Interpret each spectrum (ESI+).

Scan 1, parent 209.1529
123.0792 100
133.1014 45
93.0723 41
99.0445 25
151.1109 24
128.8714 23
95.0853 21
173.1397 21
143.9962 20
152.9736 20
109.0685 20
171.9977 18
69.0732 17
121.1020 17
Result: C13H21O2+; most likely C13H20O2 as [M+H]+. No structure assigned. Much of the strong signal is not assigned to this ion. RT = 467 s

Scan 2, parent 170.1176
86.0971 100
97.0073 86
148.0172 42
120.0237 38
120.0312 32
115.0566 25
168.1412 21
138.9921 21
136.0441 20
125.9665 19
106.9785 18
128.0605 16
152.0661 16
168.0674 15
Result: Ion formula C9H16NO2+; adduct and structure open. Possibly formed in the source. Much of the strong signal is not assigned to this ion. RT = 457 s

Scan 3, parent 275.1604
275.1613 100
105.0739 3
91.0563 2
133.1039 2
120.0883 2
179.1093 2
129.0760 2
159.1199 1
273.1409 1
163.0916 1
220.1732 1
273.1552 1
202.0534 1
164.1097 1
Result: Best ion formula, uncertain: C15H24NaO3+. This scan alone may not settle the call. RT = 475 s

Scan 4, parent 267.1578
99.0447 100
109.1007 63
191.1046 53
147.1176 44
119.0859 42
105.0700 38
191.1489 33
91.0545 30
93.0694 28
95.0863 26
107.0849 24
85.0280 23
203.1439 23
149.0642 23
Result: C15H23O4+; most likely C15H22O4 as [M+H]+. No structure assigned. RT = 460 s.
Ranked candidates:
22% CC1=COC2OC3(C)CCC4C(C)CCC1C24OO3 as [M+H]+
5% Dihydroartemisinin, CC1CCC2C(C)C(O)OC3OC4(C)CCC1C32OO4 as [M+H-H2O]+
73% none of these
Fragment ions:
85.0280 C4H5O2+
91.0545 C7H7+
93.0694 C7H9+
95.0863 C7H11+
99.0447 C5H7O2+
105.0700 C8H9+
107.0849 C8H11+
109.1007 C8H13+
119.0859 C9H11+
147.1176 C11H15+

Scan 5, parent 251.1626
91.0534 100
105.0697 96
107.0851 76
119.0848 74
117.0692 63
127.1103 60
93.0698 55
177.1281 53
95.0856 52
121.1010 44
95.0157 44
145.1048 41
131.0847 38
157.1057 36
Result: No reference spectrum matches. Formula: undetermined. Low-mass fragments fit 121.1010 C9H13+, 117.0692 C9H9+, 107.0851 C8H11+, 105.0697 C8H9+, 95.0856 C7H11+, 93.0698 C7H9+. RT = 455 s

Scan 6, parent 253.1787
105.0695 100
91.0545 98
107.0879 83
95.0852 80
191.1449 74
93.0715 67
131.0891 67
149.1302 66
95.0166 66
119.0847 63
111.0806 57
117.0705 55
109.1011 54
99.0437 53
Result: Ion formula C15H25O3+; adduct and structure open. RT = 446 s

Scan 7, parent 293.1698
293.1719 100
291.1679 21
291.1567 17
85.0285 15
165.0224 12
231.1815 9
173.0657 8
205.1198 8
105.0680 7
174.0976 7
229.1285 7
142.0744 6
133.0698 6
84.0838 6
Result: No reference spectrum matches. Formula: undetermined. Low-mass fragments fit 85.0285 C4H5O2+. RT = 450 s

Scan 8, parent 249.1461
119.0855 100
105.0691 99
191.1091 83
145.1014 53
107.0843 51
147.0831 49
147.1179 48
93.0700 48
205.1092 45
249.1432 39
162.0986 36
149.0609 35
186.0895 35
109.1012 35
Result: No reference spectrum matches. Formula: undetermined. Low-mass fragments fit 109.1012 C8H13+, 93.0700 C7H9+. RT = 464 s

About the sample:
Sample origin: Dictyotales
Instrument: UHPLC-ESI-MS qTof
Preparation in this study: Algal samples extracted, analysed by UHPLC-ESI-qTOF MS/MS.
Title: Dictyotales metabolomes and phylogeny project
